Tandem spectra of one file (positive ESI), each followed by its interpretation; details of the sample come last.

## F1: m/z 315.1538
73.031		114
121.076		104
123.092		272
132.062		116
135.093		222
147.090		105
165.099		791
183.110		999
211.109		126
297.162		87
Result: Neutral losses: C6H12O6 to 135.093. Best ion formula, uncertain: C14H23N2O6+. This ion alone may not settle the call. Eluted at 224 s.

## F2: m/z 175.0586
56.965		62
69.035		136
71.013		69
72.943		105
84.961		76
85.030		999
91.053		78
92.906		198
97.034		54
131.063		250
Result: Best ion formula, uncertain: C7H11O5+. This spectrum alone may not be enough to confirm it. Eluted at 226 s.

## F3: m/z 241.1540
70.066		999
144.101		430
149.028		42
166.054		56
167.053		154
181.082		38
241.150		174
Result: Ion formula C12H21N2O3+; adduct and structure open. Class: Carboxylic acids and derivatives. A better scan would help confirm this. Eluted at 227 s.
Possible structures for C12H20N2O3 [M+H]+ (probability): O=C(NC1(C(=O)O)CCCCC1)C1CCCN1, p=0.37; not listed, p=0.63

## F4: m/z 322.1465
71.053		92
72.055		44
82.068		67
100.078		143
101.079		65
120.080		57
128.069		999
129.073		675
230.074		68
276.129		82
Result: Ion formula C16H21N2O5+; adduct and structure open. The selected precursor is its M+1 isotope peak. Eluted at 227 s.

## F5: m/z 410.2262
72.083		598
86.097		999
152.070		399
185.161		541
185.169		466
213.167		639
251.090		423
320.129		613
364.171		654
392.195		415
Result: Small ions: 86.097 C5H12N+. Often a marker: 86.097 (leucine or isoleucine immonium); isomers are possible. Eluted at 228 s.

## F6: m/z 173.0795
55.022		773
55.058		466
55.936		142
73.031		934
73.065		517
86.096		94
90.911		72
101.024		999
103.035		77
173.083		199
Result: Small ions: 101.024 C4H5O3+. Eluted at 229 s.

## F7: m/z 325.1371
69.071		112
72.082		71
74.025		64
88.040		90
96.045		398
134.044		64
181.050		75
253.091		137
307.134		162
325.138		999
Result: Best ion formula, uncertain: C15H21N2O6+. This spectrum alone may not be enough to confirm it. Eluted at 229 s.

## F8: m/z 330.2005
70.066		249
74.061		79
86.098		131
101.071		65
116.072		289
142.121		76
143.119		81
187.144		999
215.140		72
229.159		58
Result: Fragment formulas: 187.144 C9H19N2O2+, 143.119 C7H15N2O+, 116.072 C5H10NO2+, 86.098 C5H12N+. Ion C15H28N3O5+, likely [M+H]+ of C15H27N3O5; structure open. Class: Carboxylic acids and derivatives. Eluted at 229 s.
Possible structures for C15H27N3O5 [M+H]+ (probability): Thr-Ile-Pro, CCC(C)C(NC(=O)C(N)C(C)O)C(=O)N1CCCC1C(=O)O, p=0.17; Thr-Leu-Pro, CC(C)CC(NC(=O)C(N)C(C)O)C(=O)N1CCCC1C(=O)O, p=0.09; not listed, p=0.74

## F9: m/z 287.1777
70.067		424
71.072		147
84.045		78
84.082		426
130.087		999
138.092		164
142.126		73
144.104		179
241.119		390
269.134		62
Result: Small ions: 138.092 C8H12NO+, 130.087 C6H12NO2+, 84.045 C4H6NO+. Eluted at 230 s.

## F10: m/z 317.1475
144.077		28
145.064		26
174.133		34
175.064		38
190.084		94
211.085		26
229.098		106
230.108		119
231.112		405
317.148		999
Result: Best ion formula, uncertain: C15H22N2NaO4+. This spectrum alone may not be enough to confirm it. Eluted at 231 s.

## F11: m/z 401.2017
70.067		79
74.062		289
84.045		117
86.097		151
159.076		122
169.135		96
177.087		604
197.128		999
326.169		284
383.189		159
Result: Peaks explained: 197.128 C10H17N2O2+, 177.087 C6H13N2O4+, 159.076 C6H11N2O3+, 86.097 C5H12N+, 84.045 C4H6NO+. Ion C17H29N4O7+, likely [M+H]+ of C17H28N4O7; structure open. Class: Polypeptides. Eluted at 231 s.

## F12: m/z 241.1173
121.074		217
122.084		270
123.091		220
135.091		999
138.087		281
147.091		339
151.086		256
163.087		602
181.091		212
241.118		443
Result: Small ions: 123.091 C7H11N2+. Eluted at 232 s.

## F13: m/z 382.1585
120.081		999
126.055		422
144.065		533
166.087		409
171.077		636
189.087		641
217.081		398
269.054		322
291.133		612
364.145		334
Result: Candidate ion formulas, none certain: C17H24N3O7+ (87% of fragment height). Top candidate: [M+H]+ of C17H23N3O7. Assuming C17H24N3O7+: fragments: 291.133 C15H19N2O4+, 189.087 C7H13N2O4+, 171.077 C7H11N2O3+, 144.065 C6H10NO3+, 126.055 C6H8NO2+, 120.081 C8H10N+. Eluted at 232 s.

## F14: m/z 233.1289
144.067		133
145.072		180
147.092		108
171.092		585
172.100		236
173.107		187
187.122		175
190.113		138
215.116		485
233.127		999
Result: Assigned ions: 173.107 C11H13N2+, 171.092 C11H11N2+. [M+H]+ of C13H16N2O2; best candidate, uncertain: Pirmagrel, O=C(O)CCCCCc1cccc2cncn12. Eluted at 233 s.
Possible structures for C13H16N2O2 [M+H]+ (probability): Pirmagrel, O=C(O)CCCCCc1cccc2cncn12, p=0.56; not listed, p=0.44

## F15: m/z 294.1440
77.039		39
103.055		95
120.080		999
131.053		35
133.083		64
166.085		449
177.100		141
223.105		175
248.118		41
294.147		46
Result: Assigned ions: 166.085 C9H12NO2+, 120.080 C8H10N+, 103.055 C8H7+. [M+H]+ of C14H19N3O4; probably Ala-Gly-Phe, CC(N)C(=O)NCC(=O)NC(Cc1ccccc1)C(=O)O or a near isomer. Class: Polypeptides. Eluted at 233 s.
Possible structures for C14H19N3O4 [M+H]+ (probability): Ala-Gly-Phe, CC(N)C(=O)NCC(=O)NC(Cc1ccccc1)C(=O)O, p=0.73; not listed, p=0.27

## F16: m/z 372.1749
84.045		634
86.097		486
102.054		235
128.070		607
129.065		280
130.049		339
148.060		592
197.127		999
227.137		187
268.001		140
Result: Main product ions: 197.127 C10H17N2O2+, 128.070 C6H10NO2+, 84.045 C4H6NO+. Ion C16H26N3O7+, likely [M+H]+ of C16H25N3O7; structure open. Eluted at 233 s.

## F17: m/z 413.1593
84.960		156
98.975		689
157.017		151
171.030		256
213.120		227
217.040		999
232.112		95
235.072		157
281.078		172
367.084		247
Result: No confident match or formula. Eluted at 233 s.

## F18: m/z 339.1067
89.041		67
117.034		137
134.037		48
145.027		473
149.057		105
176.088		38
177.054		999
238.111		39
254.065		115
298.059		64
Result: Neutral losses: C6H10O5 to 177.054. Best ion formula, uncertain: C16H19O8+. This spectrum alone may not be enough to confirm it. Eluted at 234 s.

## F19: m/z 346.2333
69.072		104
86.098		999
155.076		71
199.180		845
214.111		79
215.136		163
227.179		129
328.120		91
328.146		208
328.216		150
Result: Ion formula C16H32N3O5+; adduct and structure open. A better scan would help confirm this. Some main peaks are unassigned, so the spectrum may be mixed. Eluted at 234 s.

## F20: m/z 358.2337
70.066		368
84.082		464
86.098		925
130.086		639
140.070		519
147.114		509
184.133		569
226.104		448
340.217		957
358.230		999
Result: Small ions: 84.082 C5H10N+, 70.066 C4H8N+. Often a marker: 84.082 (lysine or pipecolate immonium), 70.066 (proline immonium); isomers are possible. Eluted at 234 s.

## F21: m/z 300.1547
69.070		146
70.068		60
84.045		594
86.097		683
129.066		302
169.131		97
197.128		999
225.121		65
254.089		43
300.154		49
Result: Peaks explained: 197.128 C10H17N2O2+, 129.066 C5H9N2O2+, 86.097 C5H12N+, 84.045 C4H6NO+, 69.070 C5H9+. Ion C13H22N3O5+, likely [M+H]+ of C13H21N3O5; structure open. Eluted at 235 s.

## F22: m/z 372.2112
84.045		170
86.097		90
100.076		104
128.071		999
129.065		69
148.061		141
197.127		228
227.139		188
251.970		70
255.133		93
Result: Main product ions: 227.139 C11H19N2O3+, 197.127 C10H17N2O2+, 128.071 C6H10NO2+. Ion C17H30N3O6+, likely [M+H]+ of C17H29N3O6; structure open. Eluted at 235 s.

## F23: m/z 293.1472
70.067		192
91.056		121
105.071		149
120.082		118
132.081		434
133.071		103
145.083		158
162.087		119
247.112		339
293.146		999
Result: Small ions: 120.082 C8H10N+. Often a marker: 120.082 (phenylalanine immonium); isomers are possible. Eluted at 236 s.

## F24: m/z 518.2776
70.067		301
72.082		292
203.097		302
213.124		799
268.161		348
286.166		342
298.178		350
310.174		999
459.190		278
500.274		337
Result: Small ions: 72.082 C4H10N+. Eluted at 236 s.

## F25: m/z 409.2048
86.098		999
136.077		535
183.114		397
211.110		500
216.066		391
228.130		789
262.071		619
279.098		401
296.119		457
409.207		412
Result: Small ions: 136.077 C8H10NO+. Often a marker: 136.077 (tyrosine immonium); isomers are possible. Eluted at 237 s.

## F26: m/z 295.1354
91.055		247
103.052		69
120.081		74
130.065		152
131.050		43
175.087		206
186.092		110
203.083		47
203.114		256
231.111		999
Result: Small ions: 91.055 C7H7+. Often a marker: 91.055 (benzyl or tropylium); isomers are possible. Eluted at 238 s.

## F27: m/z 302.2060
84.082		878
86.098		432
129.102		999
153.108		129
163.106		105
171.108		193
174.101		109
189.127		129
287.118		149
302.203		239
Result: Not annotated. Eluted at 238 s.

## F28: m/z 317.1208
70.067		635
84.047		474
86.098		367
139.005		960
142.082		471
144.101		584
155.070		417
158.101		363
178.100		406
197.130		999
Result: Neutral losses: C6H10O5 to 155.070. Best ion formula, uncertain: C12H22NaO8+. This ion alone may not settle the call. Eluted at 238 s.

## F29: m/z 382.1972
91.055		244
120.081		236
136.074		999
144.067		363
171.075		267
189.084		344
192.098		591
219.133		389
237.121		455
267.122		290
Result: Small ions: 120.081 C8H10N+, 91.055 C7H7+. Often a marker: 120.081 (phenylalanine immonium), 91.055 (benzyl or tropylium); isomers are possible. Eluted at 238 s.

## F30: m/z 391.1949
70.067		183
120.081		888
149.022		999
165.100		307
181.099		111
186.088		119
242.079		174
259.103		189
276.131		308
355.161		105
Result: Small ions: 120.081 C8H10N+. Often a marker: 120.081 (phenylalanine immonium); isomers are possible. Eluted at 238 s.

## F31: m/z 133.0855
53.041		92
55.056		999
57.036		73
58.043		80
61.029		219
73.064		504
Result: Neutral losses: C2H4O2 to 73.064. Fragments: 73.064 C4H9O+, 61.029 C2H5O2+. Ion C6H13O3+, likely [M+H]+ of C6H12O3; structure open. Some main peaks are unassigned, so the spectrum may be mixed. Eluted at 239 s.

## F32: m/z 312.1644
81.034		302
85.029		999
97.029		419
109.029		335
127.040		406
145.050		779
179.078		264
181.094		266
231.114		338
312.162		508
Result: Small ions: 85.029 C4H5O2+, 81.034 C5H5O+. Eluted at 239 s.

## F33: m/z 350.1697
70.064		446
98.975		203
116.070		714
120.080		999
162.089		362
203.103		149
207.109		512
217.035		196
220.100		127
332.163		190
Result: Fragments: 332.163 C17H22N3O4+, 203.103 C8H15N2O4+, 116.070 C5H10NO2+. Ion C17H24N3O5+, likely [M+H]+ of C17H23N3O5; structure open. Eluted at 239 s.
Possible structures for C17H23N3O5 [M+H]+ (probability): Phe-Ser-Pro, NC(Cc1ccccc1)C(=O)NC(CO)C(=O)N1CCCC1C(=O)O, p=0.14; not listed, p=0.86

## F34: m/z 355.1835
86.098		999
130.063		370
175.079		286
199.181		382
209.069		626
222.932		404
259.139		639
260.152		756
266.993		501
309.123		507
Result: No confident match or formula. Eluted at 239 s.

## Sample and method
Source given for the study: vinegar
Instrument: Agilent 5977B,  TripleTOF5600
This injection: material: commercial vinegar
Title: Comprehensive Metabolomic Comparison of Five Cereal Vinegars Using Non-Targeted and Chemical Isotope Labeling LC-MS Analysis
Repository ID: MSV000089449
